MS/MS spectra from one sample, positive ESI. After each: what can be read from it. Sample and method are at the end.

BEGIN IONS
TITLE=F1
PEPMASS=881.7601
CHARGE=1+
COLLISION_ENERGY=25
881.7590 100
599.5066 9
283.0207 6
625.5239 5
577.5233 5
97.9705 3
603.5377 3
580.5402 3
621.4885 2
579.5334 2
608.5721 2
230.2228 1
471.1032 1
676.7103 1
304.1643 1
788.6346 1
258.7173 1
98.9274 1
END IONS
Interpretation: Composition C55H102NaO6+; not identified further. This scan alone may not settle the call. tR 495 s.

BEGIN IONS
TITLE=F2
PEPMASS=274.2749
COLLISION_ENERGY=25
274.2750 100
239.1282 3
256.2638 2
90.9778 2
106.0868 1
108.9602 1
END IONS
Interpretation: Best ion formula, uncertain: C16H36NO2+. This scan alone may not settle the call. tR 495 s.

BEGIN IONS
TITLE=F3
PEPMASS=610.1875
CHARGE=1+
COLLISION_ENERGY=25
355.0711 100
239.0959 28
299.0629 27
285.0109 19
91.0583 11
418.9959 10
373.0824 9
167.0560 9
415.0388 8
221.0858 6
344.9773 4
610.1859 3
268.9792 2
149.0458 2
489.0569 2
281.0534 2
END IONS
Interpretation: Likely siloxane background ion. Confidence 0.95. tR 495 s.

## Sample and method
Sample origin: Mus musculus
MS platform: Thermo Q Exactive Plus Orbitrap
Time: 16 weeks
Method: positive mode, reversed phase C18
Genotype: wild type
Material: liver
Treatment: high-fat diet
Run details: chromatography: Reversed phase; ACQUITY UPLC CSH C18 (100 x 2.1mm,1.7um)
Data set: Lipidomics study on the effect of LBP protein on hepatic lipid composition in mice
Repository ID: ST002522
